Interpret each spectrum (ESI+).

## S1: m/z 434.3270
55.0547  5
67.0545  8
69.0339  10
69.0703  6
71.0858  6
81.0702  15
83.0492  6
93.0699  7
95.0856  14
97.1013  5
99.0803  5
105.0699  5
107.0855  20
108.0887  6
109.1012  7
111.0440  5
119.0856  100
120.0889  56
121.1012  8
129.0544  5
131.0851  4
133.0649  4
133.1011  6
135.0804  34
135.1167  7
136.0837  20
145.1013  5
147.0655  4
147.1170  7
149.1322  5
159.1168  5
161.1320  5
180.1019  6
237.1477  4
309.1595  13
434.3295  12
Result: Best ion formula, uncertain: C26H44NO4+. Confidence 0.78. Retention 4.8 min.
Annotated peaks: 55.0547 C4H7+; 67.0545 C5H7+; 69.0339 C4H5O+; 69.0703 C5H9+; 71.0858 C5H11+; 81.0702 C6H9+; 83.0492 C5H7O+; 93.0699 C7H9+; 95.0856 C7H11+; 97.1013 C7H13+; 99.0803 C6H11O+; 105.0699 C8H9+; 107.0855 C8H11+; 109.1012 C8H13+; 111.0440 C6H7O2+; 119.0856 C9H11+; 129.0544 C6H9O3+; 131.0851 C10H11+; 133.0649 C9H9O+; 135.0804 C9H11O+; 135.1167 C10H15+; 145.1013 C11H13+; 147.0655 C6H11O4+; 147.1170 C11H15+; 149.1322 C11H17+; 159.1168 C12H15+; 161.1320 C12H17+; 180.1019 C10H14NO2+; 237.1477 C14H21O3+; 434.3295 C26H44NO4+ (precursor)

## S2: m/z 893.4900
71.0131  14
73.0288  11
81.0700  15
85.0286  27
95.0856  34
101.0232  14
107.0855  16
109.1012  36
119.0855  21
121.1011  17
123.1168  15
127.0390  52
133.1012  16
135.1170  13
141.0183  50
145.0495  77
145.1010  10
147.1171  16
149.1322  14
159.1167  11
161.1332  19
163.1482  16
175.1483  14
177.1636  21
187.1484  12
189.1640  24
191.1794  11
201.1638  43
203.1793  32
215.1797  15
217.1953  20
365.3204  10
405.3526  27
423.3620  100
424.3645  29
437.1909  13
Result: Best ion formula, uncertain: C47H73O16+. Confidence 0.72. Retention 4.8 min.
Annotated peaks: 71.0131 C3H3O2+; 73.0288 C3H5O2+; 81.0700 C6H9+; 85.0286 C4H5O2+; 95.0856 C7H11+; 101.0232 C4H5O3+; 107.0855 C8H11+; 109.1012 C8H13+; 119.0855 C9H11+; 123.1168 C9H15+; 127.0390 C6H7O3+; 135.1170 C10H15+; 141.0183 C6H5O4+; 145.0495 C6H9O4+; 145.1010 C11H13+; 147.1171 C11H15+; 149.1322 C11H17+; 159.1167 C12H15+; 161.1332 C12H17+; 163.1482 C12H19+; 175.1483 C13H19+; 177.1636 C13H21+; 187.1484 C14H19+; 189.1640 C14H21+; 191.1794 C14H23+; 201.1638 C15H21+; 203.1793 C15H23+; 215.1797 C16H23+; 217.1953 C16H25+; 365.3204 C27H41+; 405.3526 C30H45+; 423.3620 C30H47O+; 437.1909 C33H25O+

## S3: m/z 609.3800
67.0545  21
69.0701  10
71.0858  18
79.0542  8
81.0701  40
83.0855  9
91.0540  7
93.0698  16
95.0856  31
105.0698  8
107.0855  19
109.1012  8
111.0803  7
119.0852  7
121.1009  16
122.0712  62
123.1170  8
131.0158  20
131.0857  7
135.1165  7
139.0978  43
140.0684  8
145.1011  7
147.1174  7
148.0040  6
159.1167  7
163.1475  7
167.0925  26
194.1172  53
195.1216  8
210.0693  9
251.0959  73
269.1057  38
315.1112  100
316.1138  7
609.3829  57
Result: Small ions: 163.1475 C12H19+, 159.1167 C12H15+, 147.1174 C11H15+, 145.1011 C11H13+, 135.1165 C10H15+, 131.0857 C10H11+, 123.1170 C9H15+, 119.0852 C9H11+, 109.1012 C8H13+, 107.0855 C8H11+, 105.0698 C8H9+, 95.0856 C7H11+, 93.0698 C7H9+, 91.0540 C7H7+, 83.0855 C6H11+, 81.0701 C6H9+, 79.0542 C6H7+, 71.0858 C5H11+, 69.0701 C5H9+, 67.0545 C5H7+. No formula scored well. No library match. Retention 4.8 min.

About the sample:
Source: Mus musculus
Instrument: Q Exactive
Preparation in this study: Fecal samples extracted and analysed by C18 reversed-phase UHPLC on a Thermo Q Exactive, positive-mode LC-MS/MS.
Sample: material: feces; strain: C57BL/6N; treatment: control (no sleep disruption); medium: regular chow diet; method: C18 RP UHPLC, Q Exactive, positive mode; time: before sleep disruption; latitude and longitude as deposited: 42.06 N, 87.67 W
Title: ONR MouseStudy
